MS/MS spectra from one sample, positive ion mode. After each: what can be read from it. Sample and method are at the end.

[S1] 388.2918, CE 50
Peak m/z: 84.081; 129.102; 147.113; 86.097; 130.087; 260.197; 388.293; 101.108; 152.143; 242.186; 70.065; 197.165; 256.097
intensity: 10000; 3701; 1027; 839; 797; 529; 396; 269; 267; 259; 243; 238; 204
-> C18H38N5O4+; most likely C18H37N5O4 as [M+H]+. No structure assigned. RT 14.8 min.
Structure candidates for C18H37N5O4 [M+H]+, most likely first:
- lysylleucyllysine, CC(C)CC(NC(=O)C(N)CCCCN)C(=O)NC(CCCCN)C(=O)O (0.13)
- leucyllysyllysine, CC(C)CC(N)C(=O)NC(CCCCN)C(=O)NC(CCCCN)C(=O)O (0.04)
- lysylisoleucyllysine, CCC(C)C(NC(=O)C(N)CCCCN)C(=O)NC(CCCCN)C(=O)O (0.04)
- other (0.79)
Annotated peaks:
- 388.293 C18H38N5O4+ (precursor)
- 260.197 C12H26N3O3+
- 147.113 C6H15N2O2+
- 130.087 C6H12NO2+
- 129.102 C6H13N2O+
- 86.097 C5H12N+
- 84.081 C5H10N+

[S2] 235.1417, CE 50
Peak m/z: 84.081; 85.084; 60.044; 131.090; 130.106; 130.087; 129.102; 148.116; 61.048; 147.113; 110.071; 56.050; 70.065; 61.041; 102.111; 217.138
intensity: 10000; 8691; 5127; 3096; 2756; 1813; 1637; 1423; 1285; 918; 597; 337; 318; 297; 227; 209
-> Fragments with one fitting formula: 147.113 C6H15N2O2+, 129.102 C6H13N2O+, 84.081 C5H10N+, 60.044 C2H6NO+. The spectrum may be mixed. RT 14.7 min.

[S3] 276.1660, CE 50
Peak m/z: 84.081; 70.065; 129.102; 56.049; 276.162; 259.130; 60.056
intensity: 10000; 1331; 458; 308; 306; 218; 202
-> Fragments with one fitting formula: 70.065 C4H8N+. The spectrum may be mixed. RT 14.7 min.

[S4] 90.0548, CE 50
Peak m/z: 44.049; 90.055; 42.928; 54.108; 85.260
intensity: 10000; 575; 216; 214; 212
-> Tentatively Alanine, CC(N)C(=O)O (C3H7NO2, [M+H]+). RT 14.8 min.
Structure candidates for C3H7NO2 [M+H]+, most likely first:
- Alanine, CC(N)C(=O)O (0.51)
- Sarcosine, CNCC(=O)O (0.13)
- other (0.36)
Annotated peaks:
- 90.055 C3H8NO2+ (precursor)
- 44.049 C2H6N+

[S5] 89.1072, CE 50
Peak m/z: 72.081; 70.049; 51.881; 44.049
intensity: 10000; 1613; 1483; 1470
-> C4H13N2+; most likely C4H12N2 as [M+H]+. No structure assigned. RT 14.7 min.
Structure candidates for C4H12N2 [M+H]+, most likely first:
- Putrescine, NCCCCN (0.37)
- N-Ethylethylenediamine, CCNCCN (0.04)
- 1,1-Dimethylethylenediamine, CN(C)CCN (0.04)
- other (0.55)
Annotated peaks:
- 72.081 C4H10N+
- 44.049 C2H6N+

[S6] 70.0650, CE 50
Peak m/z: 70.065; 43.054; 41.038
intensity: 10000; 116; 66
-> Ion formula C4H8N+; adduct and structure open. Possibly formed in the source. RT 14.7 min.
Annotated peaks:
- 70.065 C4H8N+ (precursor)
- 43.054 C3H7+
- 41.038 C3H5+

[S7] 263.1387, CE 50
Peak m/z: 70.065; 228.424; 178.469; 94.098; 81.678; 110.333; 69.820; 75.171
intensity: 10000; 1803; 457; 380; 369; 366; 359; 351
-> C14H19N2O3+; most likely C14H18N2O3 as [M+H]+. No structure assigned. A better scan would help confirm this. RT 14.7 min.
Structure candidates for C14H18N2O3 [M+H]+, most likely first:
- Prolylyphenylalanine, O=C(O)C(Cc1ccccc1)NC(=O)C1CCCN1 (0.29)
- other (0.71)
Annotated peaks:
- 70.065 C4H8N+

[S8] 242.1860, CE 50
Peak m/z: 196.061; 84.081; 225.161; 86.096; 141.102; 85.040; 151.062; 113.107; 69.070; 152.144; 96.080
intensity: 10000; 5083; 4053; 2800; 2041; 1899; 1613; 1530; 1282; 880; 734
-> C12H24N3O2+; most likely C12H23N3O2 as [M+H]+. No structure assigned. RT 14.7 min.

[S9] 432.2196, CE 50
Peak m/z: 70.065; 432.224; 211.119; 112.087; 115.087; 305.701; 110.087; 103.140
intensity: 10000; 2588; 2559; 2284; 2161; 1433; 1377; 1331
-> Best ion formula, uncertain: C16H30N7O7+. RT 14.7 min.
Annotated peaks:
- 432.224 C16H30N7O7+ (precursor)
- 211.119 C9H15N4O2+
- 115.087 C5H11N2O+
- 112.087 C5H10N3+
- 70.065 C4H8N+

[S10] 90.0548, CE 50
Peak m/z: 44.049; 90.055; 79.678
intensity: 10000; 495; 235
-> Tentatively Alanine, CC(N)C(=O)O (C3H7NO2, [M+H]+). Class: Carboxylic acids and derivatives. A better scan would help confirm this. RT 14.7 min.
Structure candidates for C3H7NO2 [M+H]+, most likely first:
- Alanine, CC(N)C(=O)O (0.61)
- Sarcosine, CNCC(=O)O (0.05)
- other (0.34)
Annotated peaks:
- 90.055 C3H8NO2+ (precursor)
- 44.049 C2H6N+

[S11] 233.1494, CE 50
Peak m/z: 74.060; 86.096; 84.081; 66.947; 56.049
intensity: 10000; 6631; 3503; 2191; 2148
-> Fragments with one fitting formula: 86.096 C5H12N+, 84.081 C5H10N+, 74.060 C3H8NO+, 56.049 C3H6N+. RT 14.7 min.

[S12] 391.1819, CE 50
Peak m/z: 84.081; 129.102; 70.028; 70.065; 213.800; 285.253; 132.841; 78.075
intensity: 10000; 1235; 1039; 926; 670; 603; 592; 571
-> [M+H]+ of C15H26N4O8; a weak lead is Lys-Glu-Asp, NCCCCC(N)C(=O)NC(CCC(=O)O)C(=O)NC(CC(=O)O)C(=O)O or something close to it. RT 14.7 min.
Structure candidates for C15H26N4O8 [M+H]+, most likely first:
- Lys-Asp-Glu, NCCCCC(N)C(=O)NC(CC(=O)O)C(=O)NC(CCC(=O)O)C(=O)O (0.14)
- Lys-Glu-Asp, NCCCCC(N)C(=O)NC(CCC(=O)O)C(=O)NC(CC(=O)O)C(=O)O (0.06)
- other (0.80)
Annotated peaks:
- 129.102 C6H13N2O+
- 84.081 C5H10N+
- 70.065 C4H8N+
- 70.028 C3H4NO+

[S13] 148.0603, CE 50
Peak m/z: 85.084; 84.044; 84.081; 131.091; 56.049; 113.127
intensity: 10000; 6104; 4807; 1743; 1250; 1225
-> Ion formula C5H10NO4+; adduct and structure open. Possibly formed in the source. Much of the strong signal is not assigned to this ion. The spectrum may be mixed. RT 14.8 min.

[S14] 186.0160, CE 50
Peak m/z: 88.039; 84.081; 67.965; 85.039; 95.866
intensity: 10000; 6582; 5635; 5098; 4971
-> C3H9NO6P+; most likely C3H8NO6P as [M+H]+. No structure assigned. Much of the strong signal is not assigned to this ion. RT 14.7 min.

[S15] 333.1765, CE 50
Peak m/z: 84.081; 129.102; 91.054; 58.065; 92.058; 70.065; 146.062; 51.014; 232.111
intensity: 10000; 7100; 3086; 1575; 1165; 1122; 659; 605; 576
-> C13H25N4O6+; most likely C13H24N4O6 as [M+H]+. No structure assigned. RT 14.7 min.
Annotated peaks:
- 129.102 C6H13N2O+
- 91.054 C7H7+
- 84.081 C5H10N+
- 70.065 C4H8N+
- 58.065 C3H8N+

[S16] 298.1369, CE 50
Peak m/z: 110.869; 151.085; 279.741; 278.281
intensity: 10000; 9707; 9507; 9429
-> Best ion formula, uncertain: C11H21N3NaO5+. A better scan would help confirm this. Much of the strong signal is not assigned to this ion. RT 14.6 min.

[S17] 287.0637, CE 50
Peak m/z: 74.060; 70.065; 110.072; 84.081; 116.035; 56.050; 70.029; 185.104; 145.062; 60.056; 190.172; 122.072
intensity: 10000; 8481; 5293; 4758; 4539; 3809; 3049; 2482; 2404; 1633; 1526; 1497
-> C7H16N2O8P+; most likely C7H15N2O8P as [M+H]+. No structure assigned. A better scan would help confirm this. RT 14.8 min.
Structure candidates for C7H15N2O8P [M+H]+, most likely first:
- CC(O)C(N)C(=O)NC(COP(=O)(O)O)C(=O)O (in silico) (0.12)
- other (0.88)
Annotated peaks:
- 145.062 C5H9N2O3+
- 116.035 C4H6NO3+
- 84.081 C5H10N+
- 74.060 C3H8NO+
- 70.065 C4H8N+
- 70.029 C3H4NO+
- 56.050 C3H6N+

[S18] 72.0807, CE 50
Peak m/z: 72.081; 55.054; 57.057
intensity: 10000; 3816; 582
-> Ion formula C4H10N+; adduct and structure open. Possibly formed in the source. RT 14.8 min.
Annotated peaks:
- 72.081 C4H10N+ (precursor)
- 55.054 C4H7+

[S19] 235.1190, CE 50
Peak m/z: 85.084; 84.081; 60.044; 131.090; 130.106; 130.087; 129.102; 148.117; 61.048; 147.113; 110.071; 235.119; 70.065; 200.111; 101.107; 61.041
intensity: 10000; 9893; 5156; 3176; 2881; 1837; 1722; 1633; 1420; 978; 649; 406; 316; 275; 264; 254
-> Ion formula C11H15N4O2+; adduct and structure open. A better scan would help confirm this. Much of the strong signal is not assigned to this ion. The spectrum may be mixed. RT 14.7 min.

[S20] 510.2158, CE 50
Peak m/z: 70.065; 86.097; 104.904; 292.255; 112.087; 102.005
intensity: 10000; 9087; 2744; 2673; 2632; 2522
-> C18H36N7O6S2+; most likely C18H35N7O6S2 as [M+H]+. No structure assigned. A better scan would help confirm this. RT 14.8 min.
Structure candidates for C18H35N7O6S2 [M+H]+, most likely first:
- CC(C)CC(N)C(=O)NC(CCCNC(=N)N)C(=O)NC(CSSCC(N)C(=O)O)C(=O)O (in silico) (0.11)
- CCC(C)C(N)C(=O)NC(CCCNC(=N)N)C(=O)NC(CSSCC(N)C(=O)O)C(=O)O (in silico) (0.06)
- other (0.83)
Annotated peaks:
- 112.087 C5H10N3+
- 86.097 C5H12N+
- 70.065 C4H8N+

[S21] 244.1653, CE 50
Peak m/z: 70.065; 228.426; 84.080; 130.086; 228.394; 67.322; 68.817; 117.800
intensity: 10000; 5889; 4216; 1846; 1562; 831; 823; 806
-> C11H22N3O3+; most likely C11H21N3O3 as [M+H]+. No structure assigned. RT 14.7 min.
Structure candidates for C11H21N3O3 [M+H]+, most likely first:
- prolyllysine, NCCCCC(NC(=O)C1CCCN1)C(=O)O (0.15)
- N6-Prolyl-Lysine, NC(CCCCNC(=O)C1CCCN1)C(=O)O (0.05)
- other (0.80)
Annotated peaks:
- 130.086 C6H12NO2+
- 84.080 C5H10N+
- 70.065 C4H8N+

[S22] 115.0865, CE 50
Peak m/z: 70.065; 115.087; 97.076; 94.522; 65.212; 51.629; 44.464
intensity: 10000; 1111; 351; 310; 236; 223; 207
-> Ion formula C5H11N2O+; adduct and structure open. RT 14.6 min.
Structure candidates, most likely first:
- 3-aminopiperidin-2-one, NC1CCCNC1=O as [M+H]+ (0.27)
- Ornithine, NCCCC(N)C(=O)O as [M+H-H2O]+ (0.27)
- prolinamide, NC(=O)C1CCCN1 as [M+H]+ (0.07)
- other (0.39)
Annotated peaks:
- 115.087 C5H11N2O+ (precursor)
- 70.065 C4H8N+

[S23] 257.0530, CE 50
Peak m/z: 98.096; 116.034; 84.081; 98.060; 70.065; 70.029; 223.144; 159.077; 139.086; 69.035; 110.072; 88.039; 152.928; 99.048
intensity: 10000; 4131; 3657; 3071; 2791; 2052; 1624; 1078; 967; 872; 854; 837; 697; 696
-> Precursor loses C2H8NO4P to 116.034. Fragments with one fitting formula: 116.034 C4H6NO3+, 98.060 C5H8NO+, 88.039 C3H6NO2+, 70.065 C4H8N+, 70.029 C3H4NO+. Ranked ion formulas (unconfirmed): C6H14N2O7P+ 0.15. The spectrum may be mixed. RT 14.7 min.

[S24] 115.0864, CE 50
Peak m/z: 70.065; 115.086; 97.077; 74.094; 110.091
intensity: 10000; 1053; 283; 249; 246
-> Ion formula C5H11N2O+; adduct and structure open. RT 14.7 min.
Structure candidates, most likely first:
- Ornithine, NCCCC(N)C(=O)O as [M+H-H2O]+ (0.30)
- prolinamide, NC(=O)C1CCCN1 as [M+H]+ (0.09)
- 3-aminopiperidin-2-one, NC1CCCNC1=O as [M+H]+ (0.04)
- other (0.57)
Annotated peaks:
- 115.086 C5H11N2O+ (precursor)
- 70.065 C4H8N+

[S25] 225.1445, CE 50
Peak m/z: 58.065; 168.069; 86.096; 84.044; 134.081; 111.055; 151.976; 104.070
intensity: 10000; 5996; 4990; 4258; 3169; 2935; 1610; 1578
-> Precursor loses C3H9NO2 to 134.081. Fragments with one fitting formula: 134.081 C5H12NO3+, 104.070 C4H10NO2+, 86.096 C5H12N+, 58.065 C3H8N+. The spectrum may be mixed. RT 14.7 min.

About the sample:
Species: Escherichia coli
MS platform: Thermo Orbitrap Exploris 240
Material: culture supernatant
Time: 4 h
Dose: 4x MIC
Strain: clinical isolate
Dataset: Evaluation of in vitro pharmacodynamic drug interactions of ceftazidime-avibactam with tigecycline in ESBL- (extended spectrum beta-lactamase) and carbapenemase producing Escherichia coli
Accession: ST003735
